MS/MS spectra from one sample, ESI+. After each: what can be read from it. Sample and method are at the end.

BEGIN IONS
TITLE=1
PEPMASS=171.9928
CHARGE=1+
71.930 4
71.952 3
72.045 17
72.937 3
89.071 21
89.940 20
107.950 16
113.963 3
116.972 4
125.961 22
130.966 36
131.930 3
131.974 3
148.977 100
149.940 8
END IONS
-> Likely inorganic or metal-containing ion. Eluted at 1.6 min.

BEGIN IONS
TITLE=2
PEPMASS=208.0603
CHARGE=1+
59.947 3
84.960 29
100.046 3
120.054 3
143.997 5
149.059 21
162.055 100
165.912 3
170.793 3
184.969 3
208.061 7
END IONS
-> Main product ions: 162.055 C9H8NO2+, 149.059 C9H9O2+. C10H10NO4+; most likely C10H9NO4 as [M+H]+. No structure assigned. Eluted at 1.8 min.

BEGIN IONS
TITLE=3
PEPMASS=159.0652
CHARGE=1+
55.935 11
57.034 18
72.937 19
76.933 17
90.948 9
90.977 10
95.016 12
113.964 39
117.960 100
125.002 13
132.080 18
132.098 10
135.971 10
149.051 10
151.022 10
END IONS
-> Ion formula probably C7H11O4+. This scan alone may not settle the call. Some main peaks are unassigned, so the spectrum may be mixed. Eluted at 1.9 min.

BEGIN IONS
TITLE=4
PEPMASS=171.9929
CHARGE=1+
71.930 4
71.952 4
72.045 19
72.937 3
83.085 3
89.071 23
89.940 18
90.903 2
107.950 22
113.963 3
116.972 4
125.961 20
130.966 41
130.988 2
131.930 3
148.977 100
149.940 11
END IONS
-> Likely inorganic or metal-containing ion. Eluted at 2.0 min.

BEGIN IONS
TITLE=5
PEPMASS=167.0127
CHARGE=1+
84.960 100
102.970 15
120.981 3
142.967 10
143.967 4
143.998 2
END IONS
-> Likely inorganic or metal-containing ion. Eluted at 2.0 min.

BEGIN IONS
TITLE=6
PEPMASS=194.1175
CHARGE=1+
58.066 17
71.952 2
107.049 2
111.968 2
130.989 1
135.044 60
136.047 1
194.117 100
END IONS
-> Tentatively (4-carboxyphenyl)methyl-trimethylazanium, C[N+](C)(C)Cc1ccc(C(=O)O)cc1 (C11H16NO2, [M]+). Eluted at 2.0 min.
Ranked candidates for C11H16NO2 [M]+: 58% (4-carboxyphenyl)methyl-trimethylazanium, C[N+](C)(C)Cc1ccc(C(=O)O)cc1; 6% (3-carboxyphenyl)methyl-trimethylazanium, C[N+](C)(C)Cc1cccc(C(=O)O)c1; 36% none of these

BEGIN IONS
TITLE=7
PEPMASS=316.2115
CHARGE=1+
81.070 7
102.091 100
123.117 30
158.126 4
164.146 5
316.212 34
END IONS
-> C16H30NO5+; most likely C16H29NO5 as [M+H]+. No structure assigned. This scan alone may not settle the call. Eluted at 2.1 min.

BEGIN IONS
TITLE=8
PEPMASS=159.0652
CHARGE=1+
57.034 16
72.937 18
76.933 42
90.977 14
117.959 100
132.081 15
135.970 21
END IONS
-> Likely inorganic or metal-containing ion. Eluted at 2.2 min.

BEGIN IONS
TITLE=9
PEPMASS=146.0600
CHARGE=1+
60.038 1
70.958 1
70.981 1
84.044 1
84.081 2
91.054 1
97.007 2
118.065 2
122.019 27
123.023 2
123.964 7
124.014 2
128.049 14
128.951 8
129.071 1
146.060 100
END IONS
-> Peaks explained: 128.049 C9H6N+, 118.065 C8H8N+. Composition C9H8NO+; not identified further. Eluted at 2.3 min.

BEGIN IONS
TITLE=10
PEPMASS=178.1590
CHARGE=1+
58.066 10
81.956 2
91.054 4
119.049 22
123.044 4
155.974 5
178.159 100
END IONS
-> Fragments: 91.054 C7H7+, 58.066 C3H8N+. Ion formula probably C12H20N+. Eluted at 2.3 min.

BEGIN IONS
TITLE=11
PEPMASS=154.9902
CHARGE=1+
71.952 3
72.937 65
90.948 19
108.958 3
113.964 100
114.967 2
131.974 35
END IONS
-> Likely inorganic or metal-containing ion. Eluted at 2.4 min.

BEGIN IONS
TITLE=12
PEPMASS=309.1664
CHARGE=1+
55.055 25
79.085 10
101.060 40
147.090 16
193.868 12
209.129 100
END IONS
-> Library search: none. Formula: undetermined. Low-mass fragments fit 101.060 C5H9O2+, 55.055 C4H7+. Eluted at 2.4 min.

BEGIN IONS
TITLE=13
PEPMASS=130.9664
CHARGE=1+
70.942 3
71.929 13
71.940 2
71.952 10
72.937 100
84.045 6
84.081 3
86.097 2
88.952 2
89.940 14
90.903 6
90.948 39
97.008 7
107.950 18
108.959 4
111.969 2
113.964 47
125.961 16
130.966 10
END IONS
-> Likely inorganic or metal-containing ion. Eluted at 2.4 min.

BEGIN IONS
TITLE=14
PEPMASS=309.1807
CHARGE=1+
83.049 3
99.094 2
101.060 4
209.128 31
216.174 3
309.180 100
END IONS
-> C16H25N2O4+; most likely C16H24N2O4 as [M+H]+. No structure assigned. This scan alone may not settle the call. Eluted at 2.4 min.

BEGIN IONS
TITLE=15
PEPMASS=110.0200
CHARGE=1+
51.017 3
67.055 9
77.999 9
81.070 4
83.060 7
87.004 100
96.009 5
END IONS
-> Reads as magnesium adduct ion (MgC2H4N3O+). This scan alone may not settle the call. Eluted at 2.4 min.

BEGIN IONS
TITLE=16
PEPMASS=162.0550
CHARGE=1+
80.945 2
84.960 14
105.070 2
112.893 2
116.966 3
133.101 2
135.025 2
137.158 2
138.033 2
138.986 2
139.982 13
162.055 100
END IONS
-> Ion formula probably C9H8NO2+. This scan alone may not settle the call. Eluted at 2.5 min.

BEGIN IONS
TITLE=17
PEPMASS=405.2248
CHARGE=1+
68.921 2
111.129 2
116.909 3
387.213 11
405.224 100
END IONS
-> C21H34NaO6+; most likely C21H34O6 as [M+Na]+. No structure assigned. Eluted at 2.6 min.
Ranked candidates for C21H34O6 [M+Na]+: 33% Stemphyloxin I, CCC(CO)C1C(C)(O)C(=O)C2CC(C)(O)CC(C)C2C1(C)C(=O)C=CO; 6% Bicycloalternarene B, CC(=CCCC(C)(O)C1CC2=C(CCC(O)C2=O)O1)CCC(O)C(C)(C)O; 4% Bicycloalternarene A, CC(C)=CCCC(C)(O)C(O)CCC(C)(O)C1CC2=C(CCC(O)C2=O)O1; 57% none of these

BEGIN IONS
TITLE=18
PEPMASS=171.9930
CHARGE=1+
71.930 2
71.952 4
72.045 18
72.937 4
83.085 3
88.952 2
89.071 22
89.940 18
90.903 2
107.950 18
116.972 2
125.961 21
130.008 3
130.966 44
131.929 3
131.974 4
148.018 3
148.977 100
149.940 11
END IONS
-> Likely inorganic or metal-containing ion. Eluted at 2.6 min.

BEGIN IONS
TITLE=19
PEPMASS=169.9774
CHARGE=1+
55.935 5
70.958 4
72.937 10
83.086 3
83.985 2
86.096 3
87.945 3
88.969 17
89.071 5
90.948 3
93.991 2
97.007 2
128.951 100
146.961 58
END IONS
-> Likely inorganic or metal-containing ion. Eluted at 2.7 min.

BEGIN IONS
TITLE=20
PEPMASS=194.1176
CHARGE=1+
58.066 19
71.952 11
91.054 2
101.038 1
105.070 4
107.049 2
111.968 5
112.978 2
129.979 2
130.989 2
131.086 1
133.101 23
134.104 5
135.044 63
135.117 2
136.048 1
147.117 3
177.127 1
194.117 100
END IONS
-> Assigned ions: 135.044 C8H7O2+, 133.101 C10H13+, 105.070 C8H9+, 58.066 C3H8N+. Tentatively (4-carboxyphenyl)methyl-trimethylazanium, C[N+](C)(C)Cc1ccc(C(=O)O)cc1 (C11H16NO2, [M]+). Eluted at 2.7 min.
Ranked candidates for C11H16NO2 [M]+: 54% (4-carboxyphenyl)methyl-trimethylazanium, C[N+](C)(C)Cc1ccc(C(=O)O)cc1; 6% (3-carboxyphenyl)methyl-trimethylazanium, C[N+](C)(C)Cc1cccc(C(=O)O)c1; 40% none of these

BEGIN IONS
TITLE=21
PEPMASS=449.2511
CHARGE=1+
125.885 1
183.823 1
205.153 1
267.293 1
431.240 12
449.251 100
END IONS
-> Ion formula probably C23H38NaO7+. Eluted at 2.7 min.

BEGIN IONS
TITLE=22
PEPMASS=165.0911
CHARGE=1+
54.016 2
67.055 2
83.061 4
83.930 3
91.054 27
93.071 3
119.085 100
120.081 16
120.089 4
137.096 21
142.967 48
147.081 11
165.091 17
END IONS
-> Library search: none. Formula: undetermined. Mass differences fit H2O to 147.081, CO to 137.096, CH2O2 to 119.085. Low-mass fragments fit 137.096 C9H13O+, 120.081 C8H10N+, 119.085 C9H11+, 91.054 C7H7+. Eluted at 2.7 min.

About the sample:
Sample origin: Rattus
Acquired on: Q Exactive
Preparation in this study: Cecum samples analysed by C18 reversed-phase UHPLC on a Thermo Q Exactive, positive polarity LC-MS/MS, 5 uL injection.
Material: cecum
Method: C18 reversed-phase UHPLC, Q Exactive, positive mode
Title: SEED - Rat Cecum
Accession: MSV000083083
